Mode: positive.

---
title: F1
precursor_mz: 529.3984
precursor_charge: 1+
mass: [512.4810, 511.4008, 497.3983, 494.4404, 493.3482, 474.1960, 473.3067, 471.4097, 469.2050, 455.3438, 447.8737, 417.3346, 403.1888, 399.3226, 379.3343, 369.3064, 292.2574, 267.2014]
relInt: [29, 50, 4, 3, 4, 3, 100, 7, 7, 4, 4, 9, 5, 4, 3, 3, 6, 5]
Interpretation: Tentative composition C32H53N2O4+. This scan alone may not settle the call. Much of the strong signal is not assigned to this ion. Retention time: 1947 s.

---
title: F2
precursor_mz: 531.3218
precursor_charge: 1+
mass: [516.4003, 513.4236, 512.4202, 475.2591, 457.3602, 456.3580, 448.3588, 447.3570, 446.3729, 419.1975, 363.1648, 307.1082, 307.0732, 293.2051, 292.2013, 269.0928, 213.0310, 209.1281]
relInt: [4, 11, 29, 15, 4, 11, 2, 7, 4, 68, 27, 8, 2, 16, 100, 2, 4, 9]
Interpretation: Tentative composition C34H39N6+. This scan alone may not settle the call. Retention time: 1948 s.

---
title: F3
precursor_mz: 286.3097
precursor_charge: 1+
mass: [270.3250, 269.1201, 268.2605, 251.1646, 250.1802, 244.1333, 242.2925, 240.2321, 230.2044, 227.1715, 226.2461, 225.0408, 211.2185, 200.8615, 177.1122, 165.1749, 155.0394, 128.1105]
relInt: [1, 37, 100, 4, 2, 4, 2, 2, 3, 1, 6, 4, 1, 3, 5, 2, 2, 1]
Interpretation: Tentative composition C18H40NO+. Much of the strong signal is not assigned to this ion. Retention time: 1955 s.

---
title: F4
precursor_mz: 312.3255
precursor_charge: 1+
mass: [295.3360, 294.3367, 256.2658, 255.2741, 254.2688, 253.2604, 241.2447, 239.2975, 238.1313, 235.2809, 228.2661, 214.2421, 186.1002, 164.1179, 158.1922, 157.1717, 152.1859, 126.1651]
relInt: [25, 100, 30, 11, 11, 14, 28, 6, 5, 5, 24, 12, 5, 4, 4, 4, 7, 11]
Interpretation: Tentative composition C20H42NO+. This scan alone may not settle the call. Retention time: 1959 s.

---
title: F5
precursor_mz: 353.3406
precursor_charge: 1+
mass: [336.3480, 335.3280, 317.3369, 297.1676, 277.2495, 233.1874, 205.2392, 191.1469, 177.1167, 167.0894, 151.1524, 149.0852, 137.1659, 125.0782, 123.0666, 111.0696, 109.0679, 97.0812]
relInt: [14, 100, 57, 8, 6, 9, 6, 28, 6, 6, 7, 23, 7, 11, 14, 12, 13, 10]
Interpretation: Tentative composition C23H45O2+. Much of the strong signal is not assigned to this ion. Retention time: 1966 s.

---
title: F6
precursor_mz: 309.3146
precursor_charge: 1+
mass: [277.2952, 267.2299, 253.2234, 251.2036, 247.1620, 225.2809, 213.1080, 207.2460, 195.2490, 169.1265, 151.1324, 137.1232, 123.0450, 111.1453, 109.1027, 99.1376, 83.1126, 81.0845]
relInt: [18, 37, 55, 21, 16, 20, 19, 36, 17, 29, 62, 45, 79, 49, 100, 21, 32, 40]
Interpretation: Tentative composition C21H41O+. This scan alone may not settle the call. Much of the strong signal is not assigned to this ion. Retention time: 1968 s.

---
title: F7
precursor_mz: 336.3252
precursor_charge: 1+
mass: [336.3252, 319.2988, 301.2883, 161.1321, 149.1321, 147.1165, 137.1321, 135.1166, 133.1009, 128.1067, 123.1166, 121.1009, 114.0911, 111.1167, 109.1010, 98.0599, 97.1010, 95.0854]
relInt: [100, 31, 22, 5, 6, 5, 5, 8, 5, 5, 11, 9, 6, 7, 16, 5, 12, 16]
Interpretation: A weak lead: FA 22:2 amide, C22H41NO, [M+H]+. Retention time: 1974 s.
Annotated peaks: 336.3252 C22H42NO+ precursor; 319.2988 C22H39O+ loss of NH3; 301.2883 C22H37+ loss of H2O + NH3; 161.1321 C12H17+ loss of C10H25NO; 149.1321 C11H17+ loss of C11H25NO; 147.1165 C11H15+ loss of C11H27NO; 137.1321 C10H17+ loss of C12H25NO; 135.1166 C10H15+; 133.1009 C10H13+; 128.1067 C7H14NO+; 123.1166 C9H15+; 121.1009 C9H13+; 114.0911 C6H12NO+; 111.1167 C8H15+; 109.1010 C8H13+; 98.0599 C5H8NO+; 97.1010 C7H13+; 95.0854 C7H11+

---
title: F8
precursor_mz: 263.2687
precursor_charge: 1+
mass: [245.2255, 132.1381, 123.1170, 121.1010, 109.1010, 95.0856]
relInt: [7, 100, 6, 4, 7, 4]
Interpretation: Tentative composition C14H35N2O2+. Retention time: 1982 s.
Annotated peaks: 132.1381 C7H18NO+ loss of C7H17NO; 123.1170 C9H15+ loss of C5H20N2O2; 109.1010 C8H13+ loss of C6H22N2O2

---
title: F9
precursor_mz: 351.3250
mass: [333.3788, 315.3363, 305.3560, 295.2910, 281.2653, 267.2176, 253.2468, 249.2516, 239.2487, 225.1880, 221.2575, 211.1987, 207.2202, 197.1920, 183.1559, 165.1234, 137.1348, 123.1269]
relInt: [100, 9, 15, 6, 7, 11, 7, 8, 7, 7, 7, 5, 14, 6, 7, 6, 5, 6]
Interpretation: Ion formula C23H43O2+; adduct and structure open. This scan alone may not settle the call. Much of the strong signal is not assigned to this ion. Retention time: 1985 s.

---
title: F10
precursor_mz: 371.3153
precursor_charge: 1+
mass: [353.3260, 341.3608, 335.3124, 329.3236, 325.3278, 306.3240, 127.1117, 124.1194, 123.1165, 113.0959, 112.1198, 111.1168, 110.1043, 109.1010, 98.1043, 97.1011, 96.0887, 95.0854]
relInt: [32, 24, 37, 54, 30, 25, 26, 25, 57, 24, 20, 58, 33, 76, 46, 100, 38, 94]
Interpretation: C22H43O4+; most likely C22H42O4 as [M+H]+. No structure assigned. This scan alone may not settle the call. Retention time: 1988 s.
Annotated peaks: 127.1117 C8H15O+; 123.1165 C9H15+; 113.0959 C7H13O+; 111.1168 C8H15+; 109.1010 C8H13+; 97.1011 C7H13+; 95.0854 C7H11+
Structure candidates for C22H42O4 [M+H]+, most likely first: Di(2-ethylhexyl) adipate, CCCCC(CC)COC(=O)CCCCC(=O)OCC(CC)CCCC (11%); 6-hexadecoxy-6-oxohexanoic acid, CCCCCCCCCCCCCCCCOC(=O)CCCCC(=O)O (7%); 6-(2-hexyldecoxy)-6-oxohexanoic acid, CCCCCCCCC(CCCCCC)COC(=O)CCCCC(=O)O (3%); other (79%)

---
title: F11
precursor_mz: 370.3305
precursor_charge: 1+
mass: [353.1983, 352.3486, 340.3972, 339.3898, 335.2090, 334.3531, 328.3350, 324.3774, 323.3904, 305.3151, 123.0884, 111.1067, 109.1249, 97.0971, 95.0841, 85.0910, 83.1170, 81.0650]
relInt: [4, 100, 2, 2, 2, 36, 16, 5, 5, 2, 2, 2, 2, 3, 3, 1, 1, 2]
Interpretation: Ion formula C22H44NO3+; adduct and structure open. This scan alone may not settle the call. Much of the strong signal is not assigned to this ion. Retention time: 1989 s.

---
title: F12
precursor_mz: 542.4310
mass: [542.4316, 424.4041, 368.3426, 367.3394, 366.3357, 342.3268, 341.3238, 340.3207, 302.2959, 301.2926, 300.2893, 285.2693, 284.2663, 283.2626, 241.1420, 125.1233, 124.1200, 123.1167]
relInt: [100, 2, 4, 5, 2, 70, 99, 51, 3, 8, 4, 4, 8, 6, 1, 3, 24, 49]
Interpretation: Tentative composition C31H58NO6+. What was isolated is the M+2 isotope of that ion. Retention time: 1998 s.

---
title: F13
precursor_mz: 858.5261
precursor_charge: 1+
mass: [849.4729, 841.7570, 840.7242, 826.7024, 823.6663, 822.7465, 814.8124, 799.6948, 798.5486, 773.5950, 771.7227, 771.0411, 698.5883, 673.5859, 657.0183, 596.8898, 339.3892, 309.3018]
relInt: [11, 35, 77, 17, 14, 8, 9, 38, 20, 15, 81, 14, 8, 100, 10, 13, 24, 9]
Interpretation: Ion formula C46H78NNaO10P+; adduct and structure open. This scan alone may not settle the call. Retention time: 2004 s.

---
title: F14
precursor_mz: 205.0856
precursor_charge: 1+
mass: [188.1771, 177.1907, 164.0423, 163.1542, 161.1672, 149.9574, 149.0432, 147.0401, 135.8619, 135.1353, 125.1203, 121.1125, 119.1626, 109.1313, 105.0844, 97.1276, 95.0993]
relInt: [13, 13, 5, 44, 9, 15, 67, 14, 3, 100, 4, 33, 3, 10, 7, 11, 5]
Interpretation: Tentative composition C12H13O3+. This scan alone may not settle the call. Much of the strong signal is not assigned to this ion. Retention time: 2006 s.

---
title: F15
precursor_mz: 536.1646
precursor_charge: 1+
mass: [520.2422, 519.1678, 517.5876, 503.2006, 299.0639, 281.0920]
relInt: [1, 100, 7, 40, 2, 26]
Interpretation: Likely siloxane background ion. This scan alone may not settle the call. Retention time: 2010 s.

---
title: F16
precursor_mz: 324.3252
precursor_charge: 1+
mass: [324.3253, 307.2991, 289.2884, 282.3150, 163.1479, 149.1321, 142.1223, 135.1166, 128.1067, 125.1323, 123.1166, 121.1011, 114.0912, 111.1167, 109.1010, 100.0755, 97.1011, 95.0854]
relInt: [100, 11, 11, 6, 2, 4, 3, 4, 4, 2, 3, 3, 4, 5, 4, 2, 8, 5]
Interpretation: C21H42NO+; most likely C21H41NO as [M+H]+. No structure assigned. Class: Fatty Acyls. Retention time: 2010 s.
Annotated peaks: 324.3253 C21H42NO+ precursor; 307.2991 C21H39O+ loss of NH3; 289.2884 C21H37+ loss of H2O + NH3; 282.3150 C19H40N+ loss of C2H2O; 163.1479 C12H19+ loss of C9H23NO; 149.1321 C11H17+ loss of C10H25NO; 142.1223 C8H16NO+ loss of C13H26; 135.1166 C10H15+ loss of C11H27NO; 128.1067 C7H14NO+ loss of C14H28; 125.1323 C9H17+ loss of C12H25NO; 123.1166 C9H15+; 121.1011 C9H13+; 114.0912 C6H12NO+; 111.1167 C8H15+; 109.1010 C8H13+; 100.0755 C5H10NO+; 97.1011 C7H13+; 95.0854 C7H11+

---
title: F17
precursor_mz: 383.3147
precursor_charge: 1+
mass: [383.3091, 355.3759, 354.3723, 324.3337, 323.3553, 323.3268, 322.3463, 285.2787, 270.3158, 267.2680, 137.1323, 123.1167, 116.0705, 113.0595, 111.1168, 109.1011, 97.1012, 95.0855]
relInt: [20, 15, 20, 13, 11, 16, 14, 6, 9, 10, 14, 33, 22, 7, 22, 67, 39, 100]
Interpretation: Tentative composition C23H43O4+. Retention time: 2014 s.
Annotated peaks: 285.2787 C18H37O2+ loss of C5H6O2; 267.2680 C18H35O+ loss of C5H8O3; 137.1323 C10H17+; 123.1167 C9H15+; 113.0595 C6H9O2+; 111.1168 C8H15+; 109.1011 C8H13+; 97.1012 C7H13+; 95.0855 C7H11+

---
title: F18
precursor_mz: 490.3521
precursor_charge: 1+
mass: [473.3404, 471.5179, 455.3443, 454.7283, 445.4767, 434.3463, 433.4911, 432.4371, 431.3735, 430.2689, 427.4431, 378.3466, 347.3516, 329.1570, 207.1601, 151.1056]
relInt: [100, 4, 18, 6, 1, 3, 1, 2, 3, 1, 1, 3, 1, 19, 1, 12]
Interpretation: Tentative composition C29H48NO5+. This scan alone may not settle the call. Much of the strong signal is not assigned to this ion. Retention time: 2018 s.

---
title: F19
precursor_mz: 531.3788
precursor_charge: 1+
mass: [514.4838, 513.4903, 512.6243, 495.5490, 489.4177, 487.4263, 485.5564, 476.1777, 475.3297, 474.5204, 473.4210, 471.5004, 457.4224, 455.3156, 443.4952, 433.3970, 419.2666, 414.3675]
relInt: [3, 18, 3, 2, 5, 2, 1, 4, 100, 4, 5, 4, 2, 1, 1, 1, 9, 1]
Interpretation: Tentative composition C31H51N2O5+. This ion alone may not settle the call. Retention time: 2020 s.

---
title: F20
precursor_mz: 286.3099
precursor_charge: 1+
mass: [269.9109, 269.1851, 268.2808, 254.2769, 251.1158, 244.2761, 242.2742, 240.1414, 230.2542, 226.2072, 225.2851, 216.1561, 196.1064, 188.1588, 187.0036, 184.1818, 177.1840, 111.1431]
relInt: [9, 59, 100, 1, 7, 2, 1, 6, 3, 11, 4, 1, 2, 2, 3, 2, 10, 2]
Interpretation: Tentative composition C18H40NO+. Much of the strong signal is not assigned to this ion. Retention time: 2021 s.

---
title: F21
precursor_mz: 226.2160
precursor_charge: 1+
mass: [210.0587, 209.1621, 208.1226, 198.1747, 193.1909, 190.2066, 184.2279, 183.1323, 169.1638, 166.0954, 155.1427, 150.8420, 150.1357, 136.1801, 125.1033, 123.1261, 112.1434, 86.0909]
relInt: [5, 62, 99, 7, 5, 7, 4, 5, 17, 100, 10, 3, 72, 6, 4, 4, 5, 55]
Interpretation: Tentative composition C14H28NO+. This scan alone may not settle the call. Much of the strong signal is not assigned to this ion. Retention time: 2025 s.

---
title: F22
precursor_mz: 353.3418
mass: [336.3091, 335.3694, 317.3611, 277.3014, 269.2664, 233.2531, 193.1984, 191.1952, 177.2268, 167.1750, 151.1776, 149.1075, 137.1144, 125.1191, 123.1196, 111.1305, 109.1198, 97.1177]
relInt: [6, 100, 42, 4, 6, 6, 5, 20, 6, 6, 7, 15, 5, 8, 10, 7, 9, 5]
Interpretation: Tentative composition C23H45O2+. This scan alone may not settle the call. Much of the strong signal is not assigned to this ion. Retention time: 2029 s.

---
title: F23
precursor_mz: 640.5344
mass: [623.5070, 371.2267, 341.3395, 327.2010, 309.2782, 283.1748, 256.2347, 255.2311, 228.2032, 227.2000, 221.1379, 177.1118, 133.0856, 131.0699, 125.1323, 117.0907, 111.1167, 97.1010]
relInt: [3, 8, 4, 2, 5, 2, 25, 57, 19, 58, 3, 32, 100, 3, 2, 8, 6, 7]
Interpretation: [M+NH4]+ of C34H70O9; a weak lead is CCCCCCCCCCCCCCCCCCOCCOCCOCCOCCOCCOCCOCCOCCO or something close to it. Class: Organooxygen compounds. This scan alone may not settle the call. Retention time: 2030 s.
Annotated peaks: 371.2267 C16H35O9+; 341.3395 C22H45O2+; 309.2782 C20H37O2+; 255.2311 C16H31O2+; 227.2000 C14H27O2+; 117.0907 C6H13O2+; 111.1167 C8H15+; 97.1010 C7H13+
Structure candidates for C34H70O9 [M+NH4]+, most likely first: CCCCCCCCCCCCCCCCCCOCCOCCOCCOCCOCCOCCOCCOCCO (60%); other (40%)

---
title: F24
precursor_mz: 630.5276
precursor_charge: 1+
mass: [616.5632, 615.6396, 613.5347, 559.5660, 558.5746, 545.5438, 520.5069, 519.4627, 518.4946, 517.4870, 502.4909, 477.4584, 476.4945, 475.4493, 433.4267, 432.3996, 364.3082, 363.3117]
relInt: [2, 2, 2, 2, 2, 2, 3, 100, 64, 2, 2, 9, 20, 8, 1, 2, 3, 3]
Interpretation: Likely inorganic or metal-containing ion. This scan alone may not settle the call. Retention time: 2036 s.

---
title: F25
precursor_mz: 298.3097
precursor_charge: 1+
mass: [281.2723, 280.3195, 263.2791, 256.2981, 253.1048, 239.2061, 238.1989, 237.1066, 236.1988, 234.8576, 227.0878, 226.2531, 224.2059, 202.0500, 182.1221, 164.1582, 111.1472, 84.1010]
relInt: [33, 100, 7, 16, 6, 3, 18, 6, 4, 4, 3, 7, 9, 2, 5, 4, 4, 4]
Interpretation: Tentative composition C19H40NO+. Much of the strong signal is not assigned to this ion. Retention time: 2037 s.

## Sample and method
Organism: Homo sapiens
Mass spectrometer: LTQ Orbitrap Velos
Sample metadata: time: 48 h; treatment: mock infection (control); method: lipidomics LC-MS/MS, HSST3 column, positive mode; material: primary lung fibroblasts
Project: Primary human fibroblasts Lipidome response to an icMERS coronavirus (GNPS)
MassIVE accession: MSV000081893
